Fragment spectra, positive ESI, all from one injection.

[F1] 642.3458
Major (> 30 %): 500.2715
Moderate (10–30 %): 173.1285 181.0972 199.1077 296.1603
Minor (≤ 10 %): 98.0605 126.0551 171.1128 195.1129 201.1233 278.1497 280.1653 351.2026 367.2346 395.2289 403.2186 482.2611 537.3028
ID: C28H48N7O10+; most likely C28H47N7O10 as [M+H]+. No structure assigned. Retention 2.6 min.
Annotated peaks: 98.0605 C5H8NO+; 126.0551 C6H8NO2+; 171.1128 C8H15N2O2+; 173.1285 C8H17N2O2+; 181.0972 C9H13N2O2+; 195.1129 C10H15N2O2+; 199.1077 C9H15N2O3+; 201.1233 C9H17N2O3+; 278.1497 C14H20N3O3+; 280.1653 C14H22N3O3+; 296.1603 C14H22N3O4+; 367.2346 C18H31N4O4+; 403.2186 C17H31N4O7+; 482.2611 C22H36N5O7+ (loss of C6H12N2O3); 500.2715 C22H38N5O8+ (loss of C6H10N2O2); 537.3028 C25H41N6O7+ (loss of C3H7NO3)
Chance of each structure for C28H47N7O10 [M+H]+: CC(N)C(=O)NC(C)C(=O)N1CCCC1C(=O)N1CCCC1C(=O)NC(C(=O)NC(C(=O)NC(CO)C(=O)O)C(C)C)C(C)O (in silico), p=0.13; none of these, p=0.87

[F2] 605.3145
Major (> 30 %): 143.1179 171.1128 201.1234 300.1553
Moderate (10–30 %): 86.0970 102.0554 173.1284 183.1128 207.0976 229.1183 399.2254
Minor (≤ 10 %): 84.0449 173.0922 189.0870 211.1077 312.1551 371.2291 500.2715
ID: By mass alone: 173.1284 C8H17N2O2+, 173.0922 C7H13N2O3+, 171.1128 C8H15N2O2+, 143.1179 C7H15N2O+, 102.0554 C4H8NO2+, 86.0970 C5H12N+, 84.0449 C4H6NO+. Often a marker: 86.0970 (leucine or isoleucine immonium); isomers are possible. Tentative formulas, best first: C25H45N6O11+ (97% of fragment height). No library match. Retention 2.4 min.

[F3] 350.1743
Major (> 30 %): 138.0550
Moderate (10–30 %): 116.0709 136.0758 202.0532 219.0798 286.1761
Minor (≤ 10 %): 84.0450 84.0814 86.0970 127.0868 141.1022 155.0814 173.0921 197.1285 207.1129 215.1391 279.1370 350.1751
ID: C14H28N3O5S+; most likely C14H27N3O5S as [M+H]+. No structure assigned. Retention 2.4 min.
Annotated peaks: 86.0970 C5H12N+; 116.0709 C5H10NO2+; 127.0868 C6H11N2O+; 136.0758 C8H10NO+; 138.0550 C7H8NO2+; 202.0532 C8H12NO3S+ (loss of C6H16N2O2); 207.1129 C11H15N2O2+ (loss of C3H13NO3S); 215.1391 C10H19N2O3+ (loss of C4H9NO2S); 219.0798 C8H15N2O3S+ (loss of C6H13NO2); 279.1370 C11H23N2O4S+ (loss of C3H5NO); 286.1761 C13H24N3O4+ (loss of CH4OS); 350.1751 C14H28N3O5S+ (precursor)

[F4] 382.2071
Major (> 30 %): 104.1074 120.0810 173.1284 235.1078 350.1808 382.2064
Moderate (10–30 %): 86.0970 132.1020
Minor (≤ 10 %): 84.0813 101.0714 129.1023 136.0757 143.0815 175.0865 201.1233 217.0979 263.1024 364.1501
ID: Mass differences fit CH4O to 350.1808. By mass alone: 173.1284 C8H17N2O2+, 143.0815 C6H11N2O2+, 136.0757 C8H10NO+, 132.1020 C6H14NO2+, 129.1023 C6H13N2O+, 120.0810 C8H10N+, 104.1074 C5H14NO+, 101.0714 C4H9N2O+, 86.0970 C5H12N+, 84.0813 C5H10N+. Often a marker: 120.0810 (phenylalanine immonium), 104.1074 (choline), 86.0970 (leucine or isoleucine immonium); isomers are possible. No formula scored well. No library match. Retention 2.5 min.

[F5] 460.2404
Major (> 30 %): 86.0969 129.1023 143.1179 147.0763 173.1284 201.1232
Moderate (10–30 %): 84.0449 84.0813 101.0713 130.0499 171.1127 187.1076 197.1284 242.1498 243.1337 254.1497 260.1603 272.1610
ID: C19H34N5O8+; most likely C19H33N5O8 as [M+H]+. No structure assigned. Retention 2.6 min.
Annotated peaks: 84.0449 C4H6NO+; 84.0813 C5H10N+; 86.0969 C5H12N+; 101.0713 C4H9N2O+; 129.1023 C6H13N2O+; 130.0499 C5H8NO3+; 143.1179 C7H15N2O+; 147.0763 C5H11N2O3+; 171.1127 C8H15N2O2+; 173.1284 C8H17N2O2+; 187.1076 C8H15N2O3+; 197.1284 C10H17N2O2+; 201.1232 C9H17N2O3+; 242.1498 C11H20N3O3+; 243.1337 C11H19N2O4+; 254.1497 C12H20N3O3+; 260.1603 C11H22N3O4+; 272.1610 C12H22N3O4+ (loss of C7H12N2O4)

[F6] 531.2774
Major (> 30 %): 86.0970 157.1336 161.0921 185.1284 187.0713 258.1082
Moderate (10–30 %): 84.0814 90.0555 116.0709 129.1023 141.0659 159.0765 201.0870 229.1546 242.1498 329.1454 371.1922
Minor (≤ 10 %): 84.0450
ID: By mass alone: 161.0921 C6H13N2O3+, 159.0765 C6H11N2O3+, 157.1336 C8H17N2O+, 141.0659 C6H9N2O2+, 129.1023 C6H13N2O+, 116.0709 C5H10NO2+, 90.0555 C3H8NO2+, 86.0970 C5H12N+, 84.0814 C5H10N+, 84.0450 C4H6NO+. Often a marker: 86.0970 (leucine or isoleucine immonium), 84.0814 (lysine or pipecolate immonium); isomers are possible. No formula scored well. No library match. Retention 2.3 min.

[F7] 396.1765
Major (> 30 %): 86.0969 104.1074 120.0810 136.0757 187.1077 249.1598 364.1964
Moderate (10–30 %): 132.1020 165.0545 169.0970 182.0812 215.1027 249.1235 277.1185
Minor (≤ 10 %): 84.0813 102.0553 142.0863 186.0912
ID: Tentatively Val-Asp-Tyr, CC(C)C(N)C(=O)NC(CC(=O)O)C(=O)NC(Cc1ccc(O)cc1)C(=O)O or a related isomer (C18H25N3O7, [M+H]+). Likely class: Polypeptides. Retention 2.6 min.
Annotated peaks: 84.0813 C5H10N+; 86.0969 C5H12N+; 102.0553 C4H8NO2+; 104.1074 C5H14NO+; 120.0810 C8H10N+; 132.1020 C6H14NO2+; 136.0757 C8H10NO+; 142.0863 C7H12NO2+; 165.0545 C9H9O3+; 169.0970 C8H13N2O2+; 182.0812 C9H12NO3+; 186.0912 C12H12NO+; 187.1077 C8H15N2O3+; 215.1027 C9H15N2O4+ (loss of C9H11NO3); 249.1235 C13H17N2O3+ (loss of C5H9NO4); 249.1598 C14H21N2O2+ (loss of C4H5NO5); 277.1185 C14H17N2O4+ (loss of C4H9NO3)
Chance of each structure for C18H25N3O7 [M+H]+: Val-Asp-Tyr, CC(C)C(N)C(=O)NC(CC(=O)O)C(=O)NC(Cc1ccc(O)cc1)C(=O)O, p=0.18; none of these, p=0.82

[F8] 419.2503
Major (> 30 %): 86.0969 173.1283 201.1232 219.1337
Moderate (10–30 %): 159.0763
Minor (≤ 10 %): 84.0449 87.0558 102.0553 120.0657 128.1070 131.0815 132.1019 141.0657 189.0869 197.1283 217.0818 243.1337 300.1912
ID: C18H35N4O7+; most likely C18H34N4O7 as [M+H]+. No structure assigned. This scan alone may not settle the call. Retention 2.7 min.
Annotated peaks: 84.0449 C4H6NO+; 86.0969 C5H12N+; 87.0558 C3H7N2O+; 102.0553 C4H8NO2+; 120.0657 C4H10NO3+; 128.1070 C7H14NO+; 132.1019 C6H14NO2+; 141.0657 C6H9N2O2+; 159.0763 C6H11N2O3+; 173.1283 C8H17N2O2+; 189.0869 C7H13N2O4+; 197.1283 C10H17N2O2+; 201.1232 C9H17N2O3+; 217.0818 C8H13N2O5+; 219.1337 C9H19N2O4+; 243.1337 C11H19N2O4+ (loss of C7H16N2O3); 300.1912 C14H26N3O4+ (loss of C4H9NO3)

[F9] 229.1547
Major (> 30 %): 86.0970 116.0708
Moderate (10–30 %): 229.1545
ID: C11H21N2O3+; most likely C11H20N2O3 as [M+H]+. No structure assigned. Likely class: Carboxylic acids and derivatives. Retention 2.5 min.
Annotated peaks: 86.0970 C5H12N+ (loss of C6H9NO3); 116.0708 C5H10NO2+ (loss of C6H11NO); 229.1545 C11H21N2O3+ (precursor)
Chance of each structure for C11H20N2O3 [M+H]+: H-Ile-Pro-OH, CCC(C)C(N)C(=O)N1CCCC1C(=O)O, p=0.29; Leucylproline, CC(C)CC(N)C(=O)N1CCCC1C(=O)O, p=0.17; none of these, p=0.54

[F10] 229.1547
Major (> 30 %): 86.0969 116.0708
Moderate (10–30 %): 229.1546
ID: Tentatively H-Ile-Pro-OH, CCC(C)C(N)C(=O)N1CCCC1C(=O)O or a related isomer (C11H20N2O3, [M+H]+). Likely class: Carboxylic acids and derivatives. Retention 2.6 min.
Annotated peaks: 86.0969 C5H12N+ (loss of C6H9NO3); 116.0708 C5H10NO2+ (loss of C6H11NO); 229.1546 C11H21N2O3+ (precursor)
Chance of each structure for C11H20N2O3 [M+H]+: H-Ile-Pro-OH, CCC(C)C(N)C(=O)N1CCCC1C(=O)O, p=0.18; Leucylproline, CC(C)CC(N)C(=O)N1CCCC1C(=O)O, p=0.14; none of these, p=0.68

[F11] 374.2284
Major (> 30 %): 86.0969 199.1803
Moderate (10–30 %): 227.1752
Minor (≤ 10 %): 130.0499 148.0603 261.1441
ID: Tentatively Ile-Ile-Glu, CCC(C)C(N)C(=O)NC(C(=O)NC(CCC(=O)O)C(=O)O)C(C)CC or a related isomer (C17H31N3O6, [M+H]+). Retention 2.5 min.
Annotated peaks: 86.0969 C5H12N+; 148.0603 C5H10NO4+; 199.1803 C11H23N2O+ (loss of C6H9NO5); 227.1752 C12H23N2O2+ (loss of C5H9NO4); 261.1441 C11H21N2O5+ (loss of C6H11NO)
Chance of each structure for C17H31N3O6 [M+H]+: Ile-Ile-Glu, CCC(C)C(N)C(=O)NC(C(=O)NC(CCC(=O)O)C(=O)O)C(C)CC, p=0.17; Leu-Leu-Glu, CC(C)CC(N)C(=O)NC(CC(C)C)C(=O)NC(CCC(=O)O)C(=O)O, p=0.10; Ile-Leu-Glu, CCC(C)C(N)C(=O)NC(CC(C)C)C(=O)NC(CCC(=O)O)C(=O)O, p=0.07; Leu-Ile-Glu, CCC(C)C(NC(=O)C(N)CC(C)C)C(=O)NC(CCC(=O)O)C(=O)O, p=0.05; none of these, p=0.61

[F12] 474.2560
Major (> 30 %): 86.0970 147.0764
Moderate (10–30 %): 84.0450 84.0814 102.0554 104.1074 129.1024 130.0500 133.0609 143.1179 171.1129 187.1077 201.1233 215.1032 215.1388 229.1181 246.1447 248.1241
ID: Tentative composition C20H36N5O8+. Retention 2.6 min.
Annotated peaks: 84.0450 C4H6NO+; 84.0814 C5H10N+; 86.0970 C5H12N+; 102.0554 C4H8NO2+; 104.1074 C5H14NO+; 129.1024 C6H13N2O+; 130.0500 C5H8NO3+; 133.0609 C4H9N2O3+; 143.1179 C7H15N2O+; 147.0764 C5H11N2O3+; 171.1129 C8H15N2O2+; 187.1077 C8H15N2O3+; 201.1233 C9H17N2O3+; 215.1032 C9H15N2O4+; 215.1388 C10H19N2O3+; 229.1181 C10H17N2O4+; 246.1447 C10H20N3O4+; 248.1241 C9H18N3O5+

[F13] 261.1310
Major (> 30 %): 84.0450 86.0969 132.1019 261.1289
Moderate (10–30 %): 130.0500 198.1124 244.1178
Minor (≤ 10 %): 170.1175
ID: By mass alone: 170.1175 C9H16NO2+, 132.1019 C6H14NO2+, 86.0969 C5H12N+, 84.0450 C4H6NO+. Often a marker: 86.0969 (leucine or isoleucine immonium), 84.0450 (glutamate or glutamine fragment); isomers are possible. No formula scored well. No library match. Retention 2.4 min.

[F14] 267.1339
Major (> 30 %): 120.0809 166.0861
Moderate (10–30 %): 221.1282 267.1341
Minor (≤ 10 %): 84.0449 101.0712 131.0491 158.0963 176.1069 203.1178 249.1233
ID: [M+H]+ of C13H18N2O4; probably H-Thr-Phe-OH, CC(O)C(N)C(=O)NC(Cc1ccccc1)C(=O)O or a near isomer. Likely class: Carboxylic acids and derivatives. Retention 2.4 min.
Annotated peaks: 84.0449 C4H6NO+ (loss of C9H13NO3); 120.0809 C8H10N+ (loss of C5H9NO4); 166.0861 C9H12NO2+ (loss of C4H7NO2); 221.1282 C12H17N2O2+ (loss of CH2O2); 249.1233 C13H17N2O3+ (loss of H2O); 267.1341 C13H19N2O4+ (precursor)
Chance of each structure for C13H18N2O4 [M+H]+: H-Thr-Phe-OH, CC(O)C(N)C(=O)NC(Cc1ccccc1)C(=O)O, p=0.86; none of these, p=0.14

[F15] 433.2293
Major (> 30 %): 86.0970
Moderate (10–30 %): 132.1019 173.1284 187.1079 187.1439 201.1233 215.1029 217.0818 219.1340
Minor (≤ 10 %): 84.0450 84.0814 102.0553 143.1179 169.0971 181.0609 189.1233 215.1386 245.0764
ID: C18H33N4O8+; most likely C18H32N4O8 as [M+H]+. No structure assigned. Retention 2.7 min.
Annotated peaks: 84.0450 C4H6NO+; 84.0814 C5H10N+; 86.0970 C5H12N+; 102.0553 C4H8NO2+; 132.1019 C6H14NO2+; 143.1179 C7H15N2O+; 169.0971 C8H13N2O2+; 173.1284 C8H17N2O2+; 181.0609 C8H9N2O3+; 187.1079 C8H15N2O3+; 187.1439 C9H19N2O2+; 189.1233 C8H17N2O3+; 201.1233 C9H17N2O3+; 215.1029 C9H15N2O4+; 215.1386 C10H19N2O3+; 217.0818 C8H13N2O5+; 219.1340 C9H19N2O4+; 245.0764 C9H13N2O6+ (loss of C9H20N2O2)

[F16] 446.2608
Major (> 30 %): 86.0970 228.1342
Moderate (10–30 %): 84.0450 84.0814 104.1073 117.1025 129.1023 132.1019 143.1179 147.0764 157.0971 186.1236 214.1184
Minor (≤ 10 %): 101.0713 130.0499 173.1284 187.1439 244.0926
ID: Tentative composition C19H36N5O7+. Another ion of the same compound would help confirm this. Retention 2.6 min.
Annotated peaks: 84.0450 C4H6NO+; 84.0814 C5H10N+; 86.0970 C5H12N+; 101.0713 C4H9N2O+; 104.1073 C5H14NO+; 117.1025 C5H13N2O+; 129.1023 C6H13N2O+; 130.0499 C5H8NO3+; 132.1019 C6H14NO2+; 143.1179 C7H15N2O+; 147.0764 C5H11N2O3+; 157.0971 C7H13N2O2+; 173.1284 C8H17N2O2+; 186.1236 C8H16N3O2+; 187.1439 C9H19N2O2+; 214.1184 C9H16N3O3+; 228.1342 C10H18N3O3+; 244.0926 C9H14N3O5+

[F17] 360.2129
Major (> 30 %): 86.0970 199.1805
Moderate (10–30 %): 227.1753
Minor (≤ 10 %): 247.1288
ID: C16H30N3O6+; most likely C16H29N3O6 as [M+H]+. No structure assigned. Retention 2.4 min.
Annotated peaks: 86.0970 C5H12N+; 199.1805 C11H23N2O+ (loss of C5H7NO5); 227.1753 C12H23N2O2+ (loss of C4H7NO4); 247.1288 C10H19N2O5+ (loss of C6H11NO)
Chance of each structure for C16H29N3O6 [M+H]+: Ile-Ile-Asp, CCC(C)C(N)C(=O)NC(C(=O)NC(CC(=O)O)C(=O)O)C(C)CC, p=0.11; Ile-Leu-Asp, CCC(C)C(N)C(=O)NC(CC(C)C)C(=O)NC(CC(=O)O)C(=O)O, p=0.09; Leu-Ile-Asp, CCC(C)C(NC(=O)C(N)CC(C)C)C(=O)NC(CC(=O)O)C(=O)O, p=0.08; Leu-Leu-Asp, CC(C)CC(N)C(=O)NC(CC(C)C)C(=O)NC(CC(=O)O)C(=O)O, p=0.06; none of these, p=0.66

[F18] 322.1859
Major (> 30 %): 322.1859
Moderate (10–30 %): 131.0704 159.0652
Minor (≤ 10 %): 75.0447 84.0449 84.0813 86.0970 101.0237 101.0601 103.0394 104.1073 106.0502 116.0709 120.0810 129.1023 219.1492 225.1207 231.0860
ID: Tentative formulas, best first: C14H28NO7+ (79% of fragment height). Assuming C14H28NO7+: fragments: 159.0652 C7H11O4+, 131.0704 C6H11O3+, 103.0394 C4H7O3+, 101.0601 C5H9O2+, 101.0237 C4H5O3+, 75.0447 C3H7O2+. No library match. Retention 2.7 min.

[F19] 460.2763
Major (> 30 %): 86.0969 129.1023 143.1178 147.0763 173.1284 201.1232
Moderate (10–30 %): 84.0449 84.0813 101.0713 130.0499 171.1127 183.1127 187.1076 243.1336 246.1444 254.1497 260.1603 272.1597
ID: C20H38N5O7+; most likely C20H37N5O7 as [M+H]+. No structure assigned. Retention 2.6 min.
Annotated peaks: 84.0449 C4H6NO+; 84.0813 C5H10N+; 86.0969 C5H12N+; 101.0713 C4H9N2O+; 129.1023 C6H13N2O+; 130.0499 C5H8NO3+; 143.1178 C7H15N2O+; 147.0763 C5H11N2O3+; 171.1127 C8H15N2O2+; 173.1284 C8H17N2O2+; 183.1127 C9H15N2O2+; 187.1076 C8H15N2O3+; 201.1232 C9H17N2O3+; 243.1336 C11H19N2O4+; 246.1444 C10H20N3O4+; 254.1497 C12H20N3O3+; 260.1603 C11H22N3O4+

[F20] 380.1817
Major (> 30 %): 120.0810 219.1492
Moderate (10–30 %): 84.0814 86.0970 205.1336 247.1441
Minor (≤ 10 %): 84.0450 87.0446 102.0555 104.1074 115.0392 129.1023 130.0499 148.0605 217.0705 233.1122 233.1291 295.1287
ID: Tentative formulas, best first: C18H26N3O6+ (97% of fragment height). The first would be C18H25N3O6 as [M+H]+. Assuming C18H26N3O6+: assigned ions: 295.1287 C14H19N2O5+, 247.1441 C14H19N2O2+, 233.1291 C13H17N2O2+, 219.1492 C13H19N2O+, 205.1336 C12H17N2O+, 129.1023 C6H13N2O+, 120.0810 C8H10N+, 115.0392 C5H7O3+, 104.1074 C5H14NO+, 87.0446 C4H7O2+, 86.0970 C5H12N+, 84.0814 C5H10N+, 84.0450 C4H6NO+. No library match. Retention 2.6 min.

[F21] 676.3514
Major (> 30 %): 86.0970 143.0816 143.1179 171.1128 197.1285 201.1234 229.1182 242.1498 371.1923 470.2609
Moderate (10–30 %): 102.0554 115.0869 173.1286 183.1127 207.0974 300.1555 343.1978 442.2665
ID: By mass alone: 173.1286 C8H17N2O2+, 171.1128 C8H15N2O2+, 143.1179 C7H15N2O+, 143.0816 C6H11N2O2+, 115.0869 C5H11N2O+, 102.0554 C4H8NO2+, 86.0970 C5H12N+. Often a marker: 86.0970 (leucine or isoleucine immonium); isomers are possible. No formula scored well. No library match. Retention 2.7 min.

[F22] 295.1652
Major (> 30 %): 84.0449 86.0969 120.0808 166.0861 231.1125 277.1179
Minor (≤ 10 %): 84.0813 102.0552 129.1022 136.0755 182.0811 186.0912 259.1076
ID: Tentatively H-Leu-Tyr-OH, CC(C)CC(N)C(=O)NC(Cc1ccc(O)cc1)C(=O)O or a related isomer (C15H22N2O4, [M+H]+). Likely class: Carboxylic acids and derivatives. This scan alone may not settle the call. Retention 2.6 min.
Annotated peaks: 84.0449 C4H6NO+; 84.0813 C5H10N+; 86.0969 C5H12N+; 102.0552 C4H8NO2+ (loss of C11H15NO2); 120.0808 C8H10N+ (loss of C7H13NO4); 129.1022 C6H13N2O+ (loss of C9H10O3); 166.0861 C9H12NO2+ (loss of C6H11NO2); 186.0912 C12H12NO+ (loss of C3H11NO3); 231.1125 C13H15N2O2+ (loss of C2H8O2)
Chance of each structure for C15H22N2O4 [M+H]+: H-Leu-Tyr-OH, CC(C)CC(N)C(=O)NC(Cc1ccc(O)cc1)C(=O)O, p=0.50; Ile-Tyr, CCC(C)C(N)C(=O)NC(Cc1ccc(O)cc1)C(=O)O, p=0.09; none of these, p=0.41

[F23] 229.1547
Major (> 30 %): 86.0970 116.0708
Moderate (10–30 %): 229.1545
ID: C11H21N2O3+; most likely C11H20N2O3 as [M+H]+. No structure assigned. Likely class: Carboxylic acids and derivatives. Retention 2.4 min.
Annotated peaks: 86.0970 C5H12N+ (loss of C6H9NO3); 116.0708 C5H10NO2+ (loss of C6H11NO); 229.1545 C11H21N2O3+ (precursor)
Chance of each structure for C11H20N2O3 [M+H]+: H-Ile-Pro-OH, CCC(C)C(N)C(=O)N1CCCC1C(=O)O, p=0.29; Leucylproline, CC(C)CC(N)C(=O)N1CCCC1C(=O)O, p=0.17; none of these, p=0.54

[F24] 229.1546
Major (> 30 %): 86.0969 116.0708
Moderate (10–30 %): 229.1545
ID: C11H21N2O3+; most likely C11H20N2O3 as [M+H]+. No structure assigned. Likely class: Carboxylic acids and derivatives. Retention 2.3 min.
Annotated peaks: 86.0969 C5H12N+ (loss of C6H9NO3); 116.0708 C5H10NO2+ (loss of C6H11NO); 229.1545 C11H21N2O3+ (precursor)
Chance of each structure for C11H20N2O3 [M+H]+: H-Ile-Pro-OH, CCC(C)C(N)C(=O)N1CCCC1C(=O)O, p=0.29; Leucylproline, CC(C)CC(N)C(=O)N1CCCC1C(=O)O, p=0.17; none of these, p=0.54

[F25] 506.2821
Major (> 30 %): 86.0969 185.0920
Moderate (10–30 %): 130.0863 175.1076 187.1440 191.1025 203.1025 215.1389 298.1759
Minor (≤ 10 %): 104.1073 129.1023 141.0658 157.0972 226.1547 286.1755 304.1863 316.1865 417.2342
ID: Tentative composition C21H40N5O9+. Retention 2.7 min.
Annotated peaks: 86.0969 C5H12N+; 104.1073 C5H14NO+; 129.1023 C6H13N2O+; 130.0863 C6H12NO2+; 141.0658 C6H9N2O2+; 157.0972 C7H13N2O2+; 175.1076 C7H15N2O3+; 185.0920 C8H13N2O3+; 187.1440 C9H19N2O2+; 191.1025 C7H15N2O4+; 203.1025 C8H15N2O4+; 215.1389 C10H19N2O3+; 226.1547 C11H20N3O2+; 286.1755 C13H24N3O4+; 298.1759 C14H24N3O4+; 304.1863 C13H26N3O5+; 316.1865 C14H26N3O5+ (loss of C7H14N2O4); 417.2342 C18H33N4O7+ (loss of C3H7NO2)
Chance of each structure for C21H39N5O9 [M+H]+: CC(C)CC(NC(=O)C(NC(=O)C(N)C(C)O)C(C)O)C(=O)NC(C(=O)NC(C)C(=O)O)C(C)O (in silico), p=0.11; none of these, p=0.89

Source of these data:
Source given for the study: environmental samples
Acquired on: Q Exactive
Sample metadata: extract: PPL solid-phase extraction; method: positive mode; setting: sea foam; material: seawater dissolved organic matter
Title: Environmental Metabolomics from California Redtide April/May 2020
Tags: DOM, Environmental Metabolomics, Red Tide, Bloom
